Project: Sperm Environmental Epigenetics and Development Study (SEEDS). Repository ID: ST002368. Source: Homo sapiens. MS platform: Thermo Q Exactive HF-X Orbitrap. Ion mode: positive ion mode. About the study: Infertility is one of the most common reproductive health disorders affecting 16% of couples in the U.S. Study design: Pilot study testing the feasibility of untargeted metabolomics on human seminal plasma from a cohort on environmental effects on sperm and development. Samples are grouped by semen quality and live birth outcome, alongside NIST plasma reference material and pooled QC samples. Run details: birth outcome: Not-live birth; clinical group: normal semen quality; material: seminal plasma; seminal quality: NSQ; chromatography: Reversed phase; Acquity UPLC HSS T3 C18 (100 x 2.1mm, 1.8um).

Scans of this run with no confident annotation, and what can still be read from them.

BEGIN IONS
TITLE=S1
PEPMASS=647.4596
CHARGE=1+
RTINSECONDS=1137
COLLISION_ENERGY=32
57.0702 15 C4H9+
71.9345 3
91.0540 2 C7H7+
105.0699 1 C8H9+
133.1009 2 C10H13+
147.1168 22 C11H15+
161.1334 2 C12H17+
161.8518 1
189.1647 4 C14H21+
235.0517 16 C12H12O3P+
277.2159 2
278.2178 2
291.1144 17 C16H20O3P+
329.1662 2
347.1776 16 C20H28O3P+
367.1471 1 C22H24O3P+
385.2275 4
403.2402 2 C24H36O3P+
423.2064 1
441.2911 18
591.3929 3
647.4573 100 precursor
END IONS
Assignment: [M+H]+ of C42H63O3P; best candidate, uncertain: Irgafos 168, CC(C)(C)c1ccc(OP(Oc2ccc(C(C)(C)C)cc2C(C)(C)C)Oc2ccc(C(C)(C)C)cc2C(C)(C)C)c(C(C)(C)C)c1. Class: Benzene and substituted derivatives. Estimated probability 0.50.
Possible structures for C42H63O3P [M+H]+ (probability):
Irgafos 168, CC(C)(C)c1ccc(OP(Oc2ccc(C(C)(C)C)cc2C(C)(C)C)Oc2ccc(C(C)(C)C)cc2C(C)(C)C)c(C(C)(C)C)c1 0.50
tris(3,5-ditert-butylphenyl) phosphite, CC(C)(C)c1cc(OP(Oc2cc(C(C)(C)C)cc(C(C)(C)C)c2)Oc2cc(C(C)(C)C)cc(C(C)(C)C)c2)cc(C(C)(C)C)c1 0.07
none of these 0.43

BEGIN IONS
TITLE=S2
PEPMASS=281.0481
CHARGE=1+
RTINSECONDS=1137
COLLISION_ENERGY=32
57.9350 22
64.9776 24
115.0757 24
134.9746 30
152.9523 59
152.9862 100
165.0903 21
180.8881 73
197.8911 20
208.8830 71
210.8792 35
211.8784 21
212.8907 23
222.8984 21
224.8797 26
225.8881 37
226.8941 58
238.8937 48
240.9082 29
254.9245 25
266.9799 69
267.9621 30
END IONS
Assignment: Reads as inorganic or metal-containing ion. Estimated probability 0.80.

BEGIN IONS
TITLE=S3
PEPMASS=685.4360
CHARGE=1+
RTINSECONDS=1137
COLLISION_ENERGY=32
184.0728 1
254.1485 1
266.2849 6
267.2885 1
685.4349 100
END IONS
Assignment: Ion formula C42H63NaO4P+; adduct and structure open. This ion alone may not settle the call.

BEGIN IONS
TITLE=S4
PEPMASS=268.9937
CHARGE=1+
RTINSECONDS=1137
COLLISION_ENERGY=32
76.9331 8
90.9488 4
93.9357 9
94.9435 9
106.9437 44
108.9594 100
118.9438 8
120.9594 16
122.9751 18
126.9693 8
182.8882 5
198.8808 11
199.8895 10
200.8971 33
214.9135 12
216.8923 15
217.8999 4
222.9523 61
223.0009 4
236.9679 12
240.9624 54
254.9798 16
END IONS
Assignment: Reads as inorganic or metal-containing ion. Estimated probability 0.80.

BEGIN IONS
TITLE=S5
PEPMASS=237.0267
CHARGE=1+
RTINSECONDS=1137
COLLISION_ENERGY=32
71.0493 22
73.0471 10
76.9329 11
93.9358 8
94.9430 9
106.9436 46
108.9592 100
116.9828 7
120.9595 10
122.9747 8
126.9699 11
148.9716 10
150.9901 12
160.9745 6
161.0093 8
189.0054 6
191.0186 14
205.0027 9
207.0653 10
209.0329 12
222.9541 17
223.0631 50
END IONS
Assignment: By mass alone: 71.0493 C4H7O+. Formula: undetermined. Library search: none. The spectrum may be mixed.

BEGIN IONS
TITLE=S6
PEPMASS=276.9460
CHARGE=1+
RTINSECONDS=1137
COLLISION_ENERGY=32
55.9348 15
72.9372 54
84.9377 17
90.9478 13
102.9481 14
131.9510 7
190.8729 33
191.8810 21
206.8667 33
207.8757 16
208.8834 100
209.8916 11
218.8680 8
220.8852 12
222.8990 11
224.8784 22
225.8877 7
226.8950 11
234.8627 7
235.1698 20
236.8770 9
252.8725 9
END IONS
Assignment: Reads as inorganic or metal-containing ion. Estimated probability 0.80.

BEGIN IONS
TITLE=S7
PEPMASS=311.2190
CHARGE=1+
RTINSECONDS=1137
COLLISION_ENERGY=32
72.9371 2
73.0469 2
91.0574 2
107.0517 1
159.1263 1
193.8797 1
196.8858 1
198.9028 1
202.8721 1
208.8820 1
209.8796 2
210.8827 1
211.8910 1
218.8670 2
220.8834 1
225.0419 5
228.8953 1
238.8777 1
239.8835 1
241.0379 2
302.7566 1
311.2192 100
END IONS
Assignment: Likely magnesium adduct ion: MgC18H32ONa+. This scan alone may not settle the call. Estimated probability 0.95.

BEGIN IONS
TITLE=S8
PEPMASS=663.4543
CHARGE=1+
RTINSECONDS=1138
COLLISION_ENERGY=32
55.0267 2
57.0699 10 C4H9+
95.0839 2
251.0468 3
327.0775 39 C18H16O4P+
383.1399 46 C22H24O4P+
438.7531 2
439.2027 44 C26H32O4P+
479.6656 2
495.0975 4
495.2660 100 C30H40O4P+
551.3292 53 C34H48O4P+
573.9620 2
607.3958 37
END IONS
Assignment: [M+H]+ of C42H63O4P; probably Tris(2,4-di-tert-butylphenyl)phosphate, CC(C)(C)c1ccc(OP(=O)(Oc2ccc(C(C)(C)C)cc2C(C)(C)C)Oc2ccc(C(C)(C)C)cc2C(C)(C)C)c(C(C)(C)C)c1 or a near isomer. Class: Organic phosphoric acids and derivatives. Estimated probability 0.79.
Possible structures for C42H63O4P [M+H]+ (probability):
Tris(2,4-di-tert-butylphenyl)phosphate, CC(C)(C)c1ccc(OP(=O)(Oc2ccc(C(C)(C)C)cc2C(C)(C)C)Oc2ccc(C(C)(C)C)cc2C(C)(C)C)c(C(C)(C)C)c1 0.46
tris(3,5-ditert-butylphenyl) phosphate, CC(C)(C)c1cc(OP(=O)(Oc2cc(C(C)(C)C)cc(C(C)(C)C)c2)Oc2cc(C(C)(C)C)cc(C(C)(C)C)c2)cc(C(C)(C)C)c1 0.05
tris[2-(2,4,4-trimethylpentan-2-yl)phenyl] phosphate, CC(C)(C)CC(C)(C)c1ccccc1OP(=O)(Oc1ccccc1C(C)(C)CC(C)(C)C)Oc1ccccc1C(C)(C)CC(C)(C)C 0.05
none of these 0.44

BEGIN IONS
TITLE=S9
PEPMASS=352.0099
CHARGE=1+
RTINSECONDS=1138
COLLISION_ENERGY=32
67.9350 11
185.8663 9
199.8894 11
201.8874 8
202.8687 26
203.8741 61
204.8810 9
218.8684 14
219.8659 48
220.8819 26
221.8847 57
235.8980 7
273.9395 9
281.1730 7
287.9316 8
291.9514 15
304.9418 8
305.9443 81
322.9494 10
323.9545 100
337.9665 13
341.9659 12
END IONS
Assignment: Reads as inorganic or metal-containing ion. Estimated probability 0.80. The spectrum may be mixed.

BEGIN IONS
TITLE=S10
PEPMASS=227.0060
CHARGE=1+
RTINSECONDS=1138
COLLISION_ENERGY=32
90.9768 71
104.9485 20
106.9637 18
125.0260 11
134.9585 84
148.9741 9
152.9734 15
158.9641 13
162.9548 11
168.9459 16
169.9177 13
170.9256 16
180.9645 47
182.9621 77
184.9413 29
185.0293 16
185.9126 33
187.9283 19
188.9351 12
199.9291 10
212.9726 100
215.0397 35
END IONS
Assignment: Reads as inorganic or metal-containing ion. Estimated probability 0.80. The spectrum may be mixed.

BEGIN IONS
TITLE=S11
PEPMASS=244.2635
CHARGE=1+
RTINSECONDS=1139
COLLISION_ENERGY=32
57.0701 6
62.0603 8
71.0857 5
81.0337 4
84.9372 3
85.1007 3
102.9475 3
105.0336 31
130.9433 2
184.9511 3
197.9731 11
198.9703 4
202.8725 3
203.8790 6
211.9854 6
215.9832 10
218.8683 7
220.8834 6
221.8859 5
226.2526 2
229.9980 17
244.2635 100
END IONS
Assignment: C15H34NO+; most likely C15H33NO as [M+H]+. No structure assigned. The spectrum may be mixed.

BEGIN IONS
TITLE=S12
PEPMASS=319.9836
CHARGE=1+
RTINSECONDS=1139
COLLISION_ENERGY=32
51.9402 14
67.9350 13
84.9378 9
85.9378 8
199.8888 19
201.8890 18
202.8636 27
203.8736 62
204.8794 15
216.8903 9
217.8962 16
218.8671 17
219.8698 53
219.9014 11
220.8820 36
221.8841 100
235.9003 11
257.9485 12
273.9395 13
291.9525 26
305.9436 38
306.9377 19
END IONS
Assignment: Reads as inorganic or metal-containing ion. Estimated probability 0.80.

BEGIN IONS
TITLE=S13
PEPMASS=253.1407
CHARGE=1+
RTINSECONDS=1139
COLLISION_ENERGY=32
55.0545 5 C4H7+
57.0701 6 C4H9+
57.9349 7
74.9377 29
87.0805 62 C5H11O+
98.9841 29
123.0430 7
141.0546 20 C7H9O3+
175.0062 10
179.1067 10 C11H15O2+ (loss of CH7NaO2)
181.9258 4
194.8852 4
196.9139 8
197.1178 53 C11H17O3+ (loss of CH5NaO)
197.9210 5
207.0178 8
210.8848 28
211.8819 10
221.0315 5
221.1134 6
228.8943 8
253.1420 100 precursor
END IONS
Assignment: Best ion formula, uncertain: C12H22NaO4+. This spectrum alone may not be enough to confirm it. Estimated probability 0.51. The spectrum may be mixed.

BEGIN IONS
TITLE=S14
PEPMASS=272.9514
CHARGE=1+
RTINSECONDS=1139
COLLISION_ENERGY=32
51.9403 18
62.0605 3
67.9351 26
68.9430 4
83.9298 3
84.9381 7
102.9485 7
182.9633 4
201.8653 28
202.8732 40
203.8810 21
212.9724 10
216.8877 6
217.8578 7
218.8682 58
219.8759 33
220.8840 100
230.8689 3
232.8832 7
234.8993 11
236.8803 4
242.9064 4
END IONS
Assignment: Reads as inorganic or metal-containing ion. Estimated probability 0.80. The spectrum may be mixed.

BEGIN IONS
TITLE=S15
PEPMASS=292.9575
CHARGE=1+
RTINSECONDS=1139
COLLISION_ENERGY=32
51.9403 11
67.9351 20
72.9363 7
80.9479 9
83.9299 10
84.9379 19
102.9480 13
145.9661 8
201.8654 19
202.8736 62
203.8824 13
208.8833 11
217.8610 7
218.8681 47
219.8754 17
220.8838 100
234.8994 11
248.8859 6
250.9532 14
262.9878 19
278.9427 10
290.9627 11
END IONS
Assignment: Reads as inorganic or metal-containing ion. Estimated probability 0.80.
